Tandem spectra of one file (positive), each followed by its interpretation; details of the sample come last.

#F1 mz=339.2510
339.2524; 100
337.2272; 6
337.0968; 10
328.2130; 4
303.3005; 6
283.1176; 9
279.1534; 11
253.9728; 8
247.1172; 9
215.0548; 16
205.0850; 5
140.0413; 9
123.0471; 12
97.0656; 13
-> Ion formula probably C18H36NaO4+. Another ion of the same compound would help confirm this. RT 4.4 min.

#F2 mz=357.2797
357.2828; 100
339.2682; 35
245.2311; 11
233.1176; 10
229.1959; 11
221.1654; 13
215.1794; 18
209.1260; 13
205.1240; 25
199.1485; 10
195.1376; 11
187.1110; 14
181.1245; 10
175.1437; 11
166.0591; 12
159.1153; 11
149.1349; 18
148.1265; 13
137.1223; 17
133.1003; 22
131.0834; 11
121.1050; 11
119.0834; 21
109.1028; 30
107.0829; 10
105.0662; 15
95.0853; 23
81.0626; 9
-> Losses from the precursor: H2O to 339.2682. By mass alone: 95.0853 C7H11+. No formula scored well. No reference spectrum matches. RT 4.2 min.

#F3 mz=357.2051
357.2042; 40 C20H30NaO4+ precursor
298.1827; 3
275.1648; 16 C17H23O3+
258.1544; 12
257.1519; 100
235.1687; 5 C15H23O2+
217.1583; 4 C15H21O+
207.1721; 2
189.1643; 7 C14H21+
175.1451; 3
157.1013; 2
123.0423; 10 C5H8NaO2+
121.1010; 2
119.0832; 2
-> C20H30NaO4+; most likely C20H30O4 as [M+Na]+. No structure assigned. RT 4.7 min.
Candidates for C20H30O4 [M+Na]+, with the chance of each: 0.11 Crispanone, CC=C(C)C(=O)OC1C=C(C)CCC2(O)C(C(C)C)CC(=O)C12C; 0.09 Lapidine, CC=C(C)C(=O)OC1CC(C)=CC(=O)C2(C)CCC(O)(C(C)C)C12; 0.06 CC=C(C)C(=O)OC1C=C(C)CCC2(O)C(C(C)C)C(=O)CC12C; 0.74 other

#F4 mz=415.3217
415.3203; 18 C27H43O3+ precursor
413.2754; 4
399.3171; 3
398.3152; 29
397.3112; 100 C27H41O2+
381.3336; 4
373.2224; 3
369.3224; 4
356.2717; 4
301.2079; 4
288.2091; 3
287.2046; 4
255.2087; 4
241.1897; 6
239.1821; 3
237.1465; 3
215.1768; 4
213.1659; 3
185.1329; 4 C14H17+
178.0543; 3
147.0988; 3
145.1024; 5
133.1001; 5 C10H13+
128.0603; 4
123.1136; 3
119.0828; 5
105.0699; 7 C8H9+
93.0683; 5
-> C27H43O3+; most likely C27H42O3 as [M+H]+. No structure assigned. Class: Steroids and steroid derivatives. RT 4.3 min.

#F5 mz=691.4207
689.4281; 4
565.6613; 5
454.1978; 5
429.1381; 6
424.1177; 5
408.1010; 6
389.2008; 4
358.2030; 24
357.2058; 100 C22H29O4+
357.1532; 4
351.1863; 5
327.1449; 6 C16H23O7+
307.2432; 5 C23H31+
277.1840; 6
275.1563; 10
274.2665; 4
271.9418; 5
258.1440; 7
257.1468; 14
256.0872; 5
236.1653; 7
215.9707; 6
138.0219; 9
137.0980; 5
137.0510; 5
131.0863; 7 C10H11+
131.0353; 7
120.0838; 5
-> Ion formula probably C40H60NaO8+. This scan alone may not settle the call. RT 4.7 min.

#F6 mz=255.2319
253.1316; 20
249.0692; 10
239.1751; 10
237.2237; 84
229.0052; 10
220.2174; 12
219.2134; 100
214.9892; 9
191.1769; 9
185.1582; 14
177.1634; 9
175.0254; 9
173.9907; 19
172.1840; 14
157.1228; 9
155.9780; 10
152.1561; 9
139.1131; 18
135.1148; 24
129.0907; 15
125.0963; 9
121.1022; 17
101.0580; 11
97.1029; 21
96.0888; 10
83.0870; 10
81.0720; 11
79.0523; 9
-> Composition C16H31O2+; not identified further. RT 4.7 min.

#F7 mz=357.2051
357.2043; 21 C20H30NaO4+ precursor
355.2802; 4
355.1086; 3
276.1644; 5
275.1618; 19 C15H24NaO3+
275.1270; 3
258.1549; 19
257.1514; 100 C15H22NaO2+
235.1701; 5 C15H23O2+
217.1581; 6 C15H21O+
189.1584; 6
177.1276; 3
175.1170; 3
173.1311; 3
159.0806; 3
157.1021; 6 C12H13+
147.0789; 3
145.0073; 3
139.0407; 3
134.1092; 4
133.1031; 5
129.0415; 3
123.0429; 16 C7H7O2+
122.0974; 3
121.1028; 7
119.0837; 3
93.0590; 3
83.0783; 3
-> C20H30NaO4+; most likely C20H30O4 as [M+Na]+. No structure assigned. RT 4.7 min.
Candidates for C20H30O4 [M+Na]+, with the chance of each: 0.11 Crispanone, CC=C(C)C(=O)OC1C=C(C)CCC2(O)C(C(C)C)CC(=O)C12C; 0.09 Lapidine, CC=C(C)C(=O)OC1CC(C)=CC(=O)C2(C)CCC(O)(C(C)C)C12; 0.06 CC=C(C)C(=O)OC1C=C(C)CCC2(O)C(C(C)C)C(=O)CC12C; 0.74 other

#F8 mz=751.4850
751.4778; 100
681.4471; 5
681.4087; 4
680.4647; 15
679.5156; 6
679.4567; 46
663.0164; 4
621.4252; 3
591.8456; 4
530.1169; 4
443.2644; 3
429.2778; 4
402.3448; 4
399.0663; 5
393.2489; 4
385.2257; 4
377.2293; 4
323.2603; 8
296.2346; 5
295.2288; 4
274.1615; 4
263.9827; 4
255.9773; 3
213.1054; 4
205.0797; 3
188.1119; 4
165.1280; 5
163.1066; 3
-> By mass alone: 165.1280 C11H17O+, 163.1066 C6H15N2O3+. No formula scored well. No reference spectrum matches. RT 4.4 min.
